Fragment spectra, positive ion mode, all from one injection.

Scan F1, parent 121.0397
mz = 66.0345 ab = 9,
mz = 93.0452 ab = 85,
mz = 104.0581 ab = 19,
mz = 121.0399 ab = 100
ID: Best ion formula, uncertain: C6H5N2O+. Elutes at 5.5 min.
Peak formulas, by exact mass: 121.0399 C6H5N2O+ precursor | 93.0452 C5H5N2+ (CO lost) | 66.0345 C4H4N+ (C2HNO lost)

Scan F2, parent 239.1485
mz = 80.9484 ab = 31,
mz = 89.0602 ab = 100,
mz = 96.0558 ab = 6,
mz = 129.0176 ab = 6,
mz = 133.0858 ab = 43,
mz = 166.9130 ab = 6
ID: [M+H]+ of C10H22O6; probably pentaethylene glycol, OCCOCCOCCOCCOCCO or a near isomer. Elutes at 5.5 min.
Structure candidates for C10H22O6 [M+H]+, most likely first: 44% pentaethylene glycol, OCCOCCOCCOCCOCCO | 56% not listed
Peak formulas, by exact mass: 133.0858 C6H13O3+ | 89.0602 C4H9O2+

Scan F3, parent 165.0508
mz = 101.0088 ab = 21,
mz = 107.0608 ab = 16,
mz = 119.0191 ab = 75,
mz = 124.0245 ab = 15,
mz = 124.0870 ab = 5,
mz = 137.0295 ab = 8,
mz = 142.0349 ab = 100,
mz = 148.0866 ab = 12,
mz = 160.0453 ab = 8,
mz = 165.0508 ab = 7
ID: Likely magnesium adduct ion: MgC6H9N2O2+. Elutes at 5.6 min.

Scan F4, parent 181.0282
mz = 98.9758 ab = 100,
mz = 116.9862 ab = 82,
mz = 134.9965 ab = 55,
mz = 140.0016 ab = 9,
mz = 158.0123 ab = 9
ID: Likely calcium adduct ion: CaC6H9N2O2+. Elutes at 5.6 min.

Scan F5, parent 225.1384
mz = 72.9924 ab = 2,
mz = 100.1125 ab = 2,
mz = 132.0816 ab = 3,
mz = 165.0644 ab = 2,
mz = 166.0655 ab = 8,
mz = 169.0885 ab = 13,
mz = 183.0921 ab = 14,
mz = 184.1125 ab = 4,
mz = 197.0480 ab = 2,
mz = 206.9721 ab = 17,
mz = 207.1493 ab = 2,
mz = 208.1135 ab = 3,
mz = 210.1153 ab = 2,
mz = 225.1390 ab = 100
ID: Likely formula C15H16N2 ([M+H]+, ion C15H17N2+). Elutes at 5.6 min.
Peak formulas, by exact mass: 225.1390 C15H17N2+ precursor | 210.1153 C14H14N2+• | 208.1135 C15H14N+ (NH3 lost) | 184.1125 C13H14N+ (C2H3N lost) | 183.0921 C12H11N2+ (C3H6 lost) | 169.0885 C12H11N+• | 166.0655 C12H8N+ (C3H9N lost) | 132.0816 C9H10N+ (C6H7N lost)

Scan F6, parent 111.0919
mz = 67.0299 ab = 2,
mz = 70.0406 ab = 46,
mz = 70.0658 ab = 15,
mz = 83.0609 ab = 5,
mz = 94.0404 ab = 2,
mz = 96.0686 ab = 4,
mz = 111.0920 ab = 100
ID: Best ion formula, uncertain: C6H11N2+. Elutes at 5.7 min.

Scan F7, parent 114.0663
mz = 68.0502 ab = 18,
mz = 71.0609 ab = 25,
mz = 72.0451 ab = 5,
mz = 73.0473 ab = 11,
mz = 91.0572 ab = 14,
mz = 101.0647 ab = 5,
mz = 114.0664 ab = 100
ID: Losses from the precursor: HNCO to 71.0609. Low-mass fragments fit 72.0451 C3H6NO+, 71.0609 C3H7N2+, 68.0502 C4H6N+. Formula: undetermined. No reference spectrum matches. Elutes at 5.7 min.

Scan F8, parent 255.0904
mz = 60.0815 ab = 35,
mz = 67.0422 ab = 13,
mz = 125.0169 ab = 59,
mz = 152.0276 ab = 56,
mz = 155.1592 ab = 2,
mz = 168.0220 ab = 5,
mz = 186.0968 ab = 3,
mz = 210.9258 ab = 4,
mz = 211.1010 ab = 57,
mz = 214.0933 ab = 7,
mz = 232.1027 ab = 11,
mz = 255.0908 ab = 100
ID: Losses from the precursor: CO2 to 211.1010. Low-mass fragments fit 60.0815 C3H10N+. Ranked ion formulas (unconfirmed): C10H15N4O2S+ (69% of fragment height). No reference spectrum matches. Elutes at 5.7 min.

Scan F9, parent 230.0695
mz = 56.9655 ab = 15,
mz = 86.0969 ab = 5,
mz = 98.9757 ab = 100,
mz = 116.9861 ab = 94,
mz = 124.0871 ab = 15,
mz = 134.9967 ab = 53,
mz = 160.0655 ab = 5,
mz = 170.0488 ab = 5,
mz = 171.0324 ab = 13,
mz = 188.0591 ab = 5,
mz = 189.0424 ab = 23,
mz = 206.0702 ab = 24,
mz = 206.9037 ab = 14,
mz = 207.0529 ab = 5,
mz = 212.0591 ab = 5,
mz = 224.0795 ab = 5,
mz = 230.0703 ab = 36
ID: Likely calcium adduct ion: CaC8H16NO4+. Elutes at 5.7 min.

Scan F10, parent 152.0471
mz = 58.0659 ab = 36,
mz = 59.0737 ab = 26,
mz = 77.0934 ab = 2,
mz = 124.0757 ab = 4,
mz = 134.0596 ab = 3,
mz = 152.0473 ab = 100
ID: Low-mass fragments fit 58.0659 C3H8N+. Ranked ion formulas (unconfirmed): C4H11NO3P+ (68% of fragment height). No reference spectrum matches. Elutes at 5.7 min.

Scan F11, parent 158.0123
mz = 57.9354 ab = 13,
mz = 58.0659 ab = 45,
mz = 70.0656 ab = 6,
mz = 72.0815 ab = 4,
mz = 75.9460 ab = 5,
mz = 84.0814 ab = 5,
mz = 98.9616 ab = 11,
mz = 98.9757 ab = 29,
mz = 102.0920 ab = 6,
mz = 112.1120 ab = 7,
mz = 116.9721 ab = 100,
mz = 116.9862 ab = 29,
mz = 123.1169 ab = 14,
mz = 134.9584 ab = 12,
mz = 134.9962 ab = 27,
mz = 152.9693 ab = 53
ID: Reads as inorganic or metal-containing ion. Elutes at 5.8 min.

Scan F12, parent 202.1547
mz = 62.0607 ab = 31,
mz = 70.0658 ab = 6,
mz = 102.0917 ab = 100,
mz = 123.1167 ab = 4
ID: Best ion formula, uncertain: C9H20N3O2+. Elutes at 5.8 min.
Peak formulas, by exact mass: 102.0917 C5H12NO+ | 70.0658 C4H8N+ | 62.0607 C2H8NO+

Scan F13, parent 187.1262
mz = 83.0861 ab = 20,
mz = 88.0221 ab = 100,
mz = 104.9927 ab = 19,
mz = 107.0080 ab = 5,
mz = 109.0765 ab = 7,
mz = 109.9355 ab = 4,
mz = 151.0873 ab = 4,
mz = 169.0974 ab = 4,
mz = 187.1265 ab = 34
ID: [M+H]+ of C9H18N2S; a weak lead is 3-cyclohexyl-1,1-dimethylthiourea, CN(C)C(=S)NC1CCCCC1 or something close to it. Elutes at 5.9 min.
Structure candidates for C9H18N2S [M+H]+, most likely first: 41% 3-cyclohexyl-1,1-dimethylthiourea, CN(C)C(=S)NC1CCCCC1 | 59% not listed
Peak formulas, by exact mass: 187.1265 C9H19N2S+ precursor | 109.0765 C6H9N2+ (C3H10S lost) | 88.0221 C3H6NS+ (C6H13N lost) | 83.0861 C6H11+

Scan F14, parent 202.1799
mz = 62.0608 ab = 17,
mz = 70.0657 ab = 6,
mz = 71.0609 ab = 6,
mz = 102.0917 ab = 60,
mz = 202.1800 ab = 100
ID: [M+H]+ of C11H23NO2; a weak lead is 4-Hydroxy-1-(2-hydroxyethyl)-2,2,6,6-tetramethylpiperidine, CC1(C)CC(O)CC(C)(C)N1CCO or something close to it. Elutes at 5.9 min.
Structure candidates for C11H23NO2 [M+H]+, most likely first: 39% 4-Hydroxy-1-(2-hydroxyethyl)-2,2,6,6-tetramethylpiperidine, CC1(C)CC(O)CC(C)(C)N1CCO | 4% 1-(2-hydroxyethyl)-2,2,5,6-tetramethylpiperidin-4-ol, CC1C(O)CC(C)(C)N(CCO)C1C | 4% 1-(2-hydroxyethyl)-2,2,5,5-tetramethylpiperidin-4-ol, CC1(C)CN(CCO)C(C)(C)CC1O | 53% not listed
Peak formulas, by exact mass: 202.1800 C11H24NO2+ precursor | 102.0917 C5H12NO+ | 70.0657 C4H8N+ | 62.0608 C2H8NO+

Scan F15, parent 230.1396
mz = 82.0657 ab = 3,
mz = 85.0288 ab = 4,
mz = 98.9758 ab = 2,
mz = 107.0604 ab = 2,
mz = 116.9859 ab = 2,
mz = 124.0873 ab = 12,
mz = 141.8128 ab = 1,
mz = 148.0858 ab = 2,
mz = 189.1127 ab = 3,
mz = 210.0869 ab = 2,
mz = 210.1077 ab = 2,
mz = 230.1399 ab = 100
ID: Best ion formula, uncertain: C12H16N5+. Elutes at 5.9 min.

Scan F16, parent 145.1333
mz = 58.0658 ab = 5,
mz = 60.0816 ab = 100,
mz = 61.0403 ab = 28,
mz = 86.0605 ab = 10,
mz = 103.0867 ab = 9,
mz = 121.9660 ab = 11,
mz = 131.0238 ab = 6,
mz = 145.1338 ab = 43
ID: [M+H]+ of C7H16N2O; a weak lead is 1,3-Dipropan-2-ylurea, CC(C)NC(=O)NC(C)C or something close to it. Class: Organic carbonic acids and derivatives. Elutes at 6.0 min.
Structure candidates for C7H16N2O [M+H]+, most likely first: 40% 1,3-Dipropan-2-ylurea, CC(C)NC(=O)NC(C)C | 60% not listed
Peak formulas, by exact mass: 145.1338 C7H17N2O+ precursor | 103.0867 C4H11N2O+ (C3H6 lost) | 86.0605 C4H8NO+ (C3H9N lost) | 60.0816 C3H10N+ (C4H7NO lost) | 58.0658 C3H8N+ (C4H9NO lost)

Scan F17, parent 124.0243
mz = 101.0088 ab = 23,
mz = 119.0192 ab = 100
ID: Likely magnesium adduct ion: MgC4H6NO2+. A better scan would help confirm this. Elutes at 6.0 min.

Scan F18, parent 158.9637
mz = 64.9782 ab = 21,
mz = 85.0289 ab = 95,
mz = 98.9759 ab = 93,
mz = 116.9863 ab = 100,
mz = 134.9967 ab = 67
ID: Reads as inorganic or metal-containing ion. Elutes at 6.0 min.

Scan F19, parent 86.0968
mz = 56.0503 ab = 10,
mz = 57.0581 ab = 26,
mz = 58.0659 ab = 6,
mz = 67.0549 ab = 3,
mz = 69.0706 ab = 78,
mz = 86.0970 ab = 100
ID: Likely formula C5H11N ([M+H]+, ion C5H12N+). Elutes at 6.1 min.
Peak formulas, by exact mass: 86.0970 C5H12N+ precursor | 69.0706 C5H9+ (NH3 lost) | 58.0659 C3H8N+ (C2H4 lost) | 56.0503 C3H6N+ (C2H6 lost)

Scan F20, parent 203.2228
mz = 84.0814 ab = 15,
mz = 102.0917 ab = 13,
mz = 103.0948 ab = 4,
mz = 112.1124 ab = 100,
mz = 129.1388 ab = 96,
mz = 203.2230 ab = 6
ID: Best ion formula, uncertain: C10H27N4+. This spectrum alone may not be enough to confirm it. Elutes at 6.2 min.

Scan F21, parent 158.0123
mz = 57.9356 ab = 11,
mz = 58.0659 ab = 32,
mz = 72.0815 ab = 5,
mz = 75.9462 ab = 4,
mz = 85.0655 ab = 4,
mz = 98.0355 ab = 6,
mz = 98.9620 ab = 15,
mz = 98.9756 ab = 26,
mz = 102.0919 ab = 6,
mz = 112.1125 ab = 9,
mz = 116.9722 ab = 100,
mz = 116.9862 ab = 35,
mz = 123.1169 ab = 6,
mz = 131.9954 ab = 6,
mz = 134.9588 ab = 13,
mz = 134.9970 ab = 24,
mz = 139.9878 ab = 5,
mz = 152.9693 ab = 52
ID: Reads as inorganic or metal-containing ion. Elutes at 6.3 min.

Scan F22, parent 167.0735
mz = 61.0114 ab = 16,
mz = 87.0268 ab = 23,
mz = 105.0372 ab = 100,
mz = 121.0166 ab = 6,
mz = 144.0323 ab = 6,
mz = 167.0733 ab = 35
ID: [M+H]+ of C6H14O3S, probably 2-[2-(2-hydroxyethylsulfanyl)ethoxy]ethanol, OCCOCCSCCO. Elutes at 6.3 min.
Structure candidates for C6H14O3S [M+H]+, most likely first: 71% 2-[2-(2-hydroxyethylsulfanyl)ethoxy]ethanol, OCCOCCSCCO | 29% not listed
Peak formulas, by exact mass: 167.0733 C6H15O3S+ precursor | 105.0372 C4H9OS+ (C2H6O2 lost) | 87.0268 C4H7S+ (C2H8O3 lost) | 61.0114 C2H5S+

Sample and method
Organism or sample type: Homo sapiens
Acquired on: Q-Exactive HF
Time: before training
Treatment: before mindfulness training (control)
Study: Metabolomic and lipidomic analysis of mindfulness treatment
